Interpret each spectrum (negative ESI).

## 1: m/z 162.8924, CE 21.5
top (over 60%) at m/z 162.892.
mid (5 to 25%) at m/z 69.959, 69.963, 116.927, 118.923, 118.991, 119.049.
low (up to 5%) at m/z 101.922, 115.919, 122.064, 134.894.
Reads as inorganic or metal-containing ion. (p = 0.80) The spectrum may be mixed. Retention time: 366 s.

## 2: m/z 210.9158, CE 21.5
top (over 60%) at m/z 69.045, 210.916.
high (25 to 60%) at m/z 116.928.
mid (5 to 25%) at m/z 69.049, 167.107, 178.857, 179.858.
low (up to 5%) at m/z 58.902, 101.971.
Reads as inorganic or metal-containing ion. A better scan would help confirm this. (p = 0.78). Retention time: 360 s.

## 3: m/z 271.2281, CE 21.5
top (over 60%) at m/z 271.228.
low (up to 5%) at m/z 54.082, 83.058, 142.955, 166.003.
Ion formula probably C16H31O3-. A better scan would help confirm this. Retention time: 363 s.

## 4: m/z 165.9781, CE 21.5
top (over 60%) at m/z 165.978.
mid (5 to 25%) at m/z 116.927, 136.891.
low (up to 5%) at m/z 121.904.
Reads as inorganic or metal-containing ion. (p = 0.80). Retention time: 357 s.

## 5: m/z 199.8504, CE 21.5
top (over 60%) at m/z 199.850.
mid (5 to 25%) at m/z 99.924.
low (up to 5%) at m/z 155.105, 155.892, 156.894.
Reads as inorganic or metal-containing ion. (p = 0.80). Retention time: 354 s.

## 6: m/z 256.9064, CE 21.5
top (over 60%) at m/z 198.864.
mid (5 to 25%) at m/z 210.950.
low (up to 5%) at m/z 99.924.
Reads as inorganic or metal-containing ion. A better scan would help confirm this. (p = 0.78). Retention time: 356 s.

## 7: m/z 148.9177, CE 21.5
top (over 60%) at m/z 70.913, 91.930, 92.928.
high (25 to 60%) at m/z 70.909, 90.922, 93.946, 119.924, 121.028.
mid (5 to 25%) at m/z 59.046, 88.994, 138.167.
Reads as inorganic or metal-containing ion. (p = 0.80). Retention time: 356 s.

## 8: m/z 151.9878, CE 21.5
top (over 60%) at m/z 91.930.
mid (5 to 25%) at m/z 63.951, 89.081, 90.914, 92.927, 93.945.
Reads as inorganic or metal-containing ion. (p = 0.80). Retention time: 359 s.

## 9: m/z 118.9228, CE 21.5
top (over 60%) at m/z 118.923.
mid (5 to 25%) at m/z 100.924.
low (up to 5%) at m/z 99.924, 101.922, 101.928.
Reads as inorganic or metal-containing ion. (p = 0.80). Retention time: 354 s.

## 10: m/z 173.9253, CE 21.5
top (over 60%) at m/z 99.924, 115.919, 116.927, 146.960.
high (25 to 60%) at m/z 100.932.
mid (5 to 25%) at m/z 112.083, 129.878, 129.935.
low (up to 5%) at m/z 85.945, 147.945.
Reads as inorganic or metal-containing ion. (p = 0.80). Retention time: 361 s.

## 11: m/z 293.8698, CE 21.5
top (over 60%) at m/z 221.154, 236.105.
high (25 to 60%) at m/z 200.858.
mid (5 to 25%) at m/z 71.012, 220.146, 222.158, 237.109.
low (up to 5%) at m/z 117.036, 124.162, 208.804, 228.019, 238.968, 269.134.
Reads as inorganic or metal-containing ion. A better scan would help confirm this. (p = 0.78) The spectrum may be mixed. Retention time: 362 s.

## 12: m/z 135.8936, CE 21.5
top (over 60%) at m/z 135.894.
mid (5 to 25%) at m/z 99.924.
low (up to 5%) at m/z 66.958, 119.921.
Reads as inorganic or metal-containing ion. A better scan would help confirm this. (p = 0.78). Retention time: 365 s.

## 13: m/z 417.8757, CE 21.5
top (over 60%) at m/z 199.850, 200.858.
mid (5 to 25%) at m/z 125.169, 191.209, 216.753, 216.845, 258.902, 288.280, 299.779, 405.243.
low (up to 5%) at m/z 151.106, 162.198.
Reads as inorganic or metal-containing ion. (p = 0.80). Retention time: 363 s.

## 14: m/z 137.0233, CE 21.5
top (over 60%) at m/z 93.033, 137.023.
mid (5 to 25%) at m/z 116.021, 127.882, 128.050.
Reads as inorganic or metal-containing ion. A better scan would help confirm this. (p = 0.78) The spectrum may be mixed. Retention time: 353 s.

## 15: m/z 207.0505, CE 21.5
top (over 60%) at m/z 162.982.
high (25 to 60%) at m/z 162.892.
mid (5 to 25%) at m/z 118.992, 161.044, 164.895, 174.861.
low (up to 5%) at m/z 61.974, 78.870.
Reads as inorganic or metal-containing ion. (p = 0.80) The spectrum may be mixed. Retention time: 362 s.

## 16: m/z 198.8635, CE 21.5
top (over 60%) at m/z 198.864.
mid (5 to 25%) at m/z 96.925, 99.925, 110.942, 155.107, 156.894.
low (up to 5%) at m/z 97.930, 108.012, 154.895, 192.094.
Reads as inorganic or metal-containing ion. (p = 0.80) The spectrum may be mixed. Retention time: 359 s.

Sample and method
Source: Solanum lycopersicum
Instrument: Thermo Q Exactive Plus Orbitrap
Preparation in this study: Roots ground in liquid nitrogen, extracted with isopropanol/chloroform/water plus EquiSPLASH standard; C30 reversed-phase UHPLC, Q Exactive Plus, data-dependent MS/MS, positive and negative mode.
Run details: material: roots; extract: isopropanol/chloroform/methanol lipid extraction; treatment: control (no waterlogging); strain: Moneymaker; method: C30 reversed phase, negative mode
Dataset: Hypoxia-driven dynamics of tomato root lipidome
